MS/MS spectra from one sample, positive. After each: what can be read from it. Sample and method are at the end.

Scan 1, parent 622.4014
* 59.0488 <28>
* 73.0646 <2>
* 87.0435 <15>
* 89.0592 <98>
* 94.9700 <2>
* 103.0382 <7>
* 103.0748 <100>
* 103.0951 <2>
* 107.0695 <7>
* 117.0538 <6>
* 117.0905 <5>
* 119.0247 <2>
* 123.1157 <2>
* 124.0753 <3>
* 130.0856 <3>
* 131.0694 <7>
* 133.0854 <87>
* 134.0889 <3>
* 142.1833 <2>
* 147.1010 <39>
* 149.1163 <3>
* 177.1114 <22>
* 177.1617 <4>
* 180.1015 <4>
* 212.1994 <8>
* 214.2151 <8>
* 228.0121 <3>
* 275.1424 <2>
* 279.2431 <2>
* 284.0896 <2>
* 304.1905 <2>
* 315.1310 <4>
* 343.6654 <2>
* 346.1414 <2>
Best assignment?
[M+NH4]+ of C27H56O14; best candidate, uncertain: COCCOCCOCCOCCOCCOCCOCCOCCOCCOCCOCCOCCOCCO. Elutes at 281 s.
Possible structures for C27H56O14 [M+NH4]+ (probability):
COCCOCCOCCOCCOCCOCCOCCOCCOCCOCCOCCOCCOCCO, p=0.63
none of these, p=0.37

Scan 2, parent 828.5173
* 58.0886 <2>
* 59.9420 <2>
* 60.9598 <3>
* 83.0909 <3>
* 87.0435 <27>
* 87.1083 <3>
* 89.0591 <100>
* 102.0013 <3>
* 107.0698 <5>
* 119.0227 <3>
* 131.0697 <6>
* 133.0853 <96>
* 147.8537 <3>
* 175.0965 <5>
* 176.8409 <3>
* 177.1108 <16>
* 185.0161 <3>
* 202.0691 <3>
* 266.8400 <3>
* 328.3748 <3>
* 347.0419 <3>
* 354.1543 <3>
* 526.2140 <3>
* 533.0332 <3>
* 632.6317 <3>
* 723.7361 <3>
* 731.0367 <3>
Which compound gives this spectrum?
Main product ions: 177.1108 C8H17O4+, 175.0965 C8H15O4+, 131.0697 C6H11O3+, 107.0698 C4H11O3+, 89.0591 C4H9O2+, 87.0435 C4H7O2+. [M+NH4]+ of C36H74O19; best candidate, uncertain: OCCOCCOCCOCCOCCOCCOCCOCCOCCOCCOCCOCCOCCOCCOCCOCCOCCOCCO. Elutes at 284 s.
Possible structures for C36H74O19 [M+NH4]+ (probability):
OCCOCCOCCOCCOCCOCCOCCOCCOCCOCCOCCOCCOCCOCCOCCOCCOCCOCCO, p=0.68
none of these, p=0.32

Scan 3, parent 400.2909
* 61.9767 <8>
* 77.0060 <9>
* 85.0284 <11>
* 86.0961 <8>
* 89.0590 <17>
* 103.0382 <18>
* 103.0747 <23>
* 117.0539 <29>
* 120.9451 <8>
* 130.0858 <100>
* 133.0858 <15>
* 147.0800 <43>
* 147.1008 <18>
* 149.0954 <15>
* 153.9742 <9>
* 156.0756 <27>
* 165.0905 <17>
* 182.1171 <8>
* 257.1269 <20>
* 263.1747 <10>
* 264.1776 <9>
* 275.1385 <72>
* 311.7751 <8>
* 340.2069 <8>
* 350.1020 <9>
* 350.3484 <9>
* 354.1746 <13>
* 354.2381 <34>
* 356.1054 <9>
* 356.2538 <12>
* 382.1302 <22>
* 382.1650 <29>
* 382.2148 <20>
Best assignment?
Ion formula probably C18H42NO8+. This ion alone may not settle the call. Elutes at 283 s.

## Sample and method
Source given for the study: environmental samples
MS platform: LTQ Orbitrap Elite
Material: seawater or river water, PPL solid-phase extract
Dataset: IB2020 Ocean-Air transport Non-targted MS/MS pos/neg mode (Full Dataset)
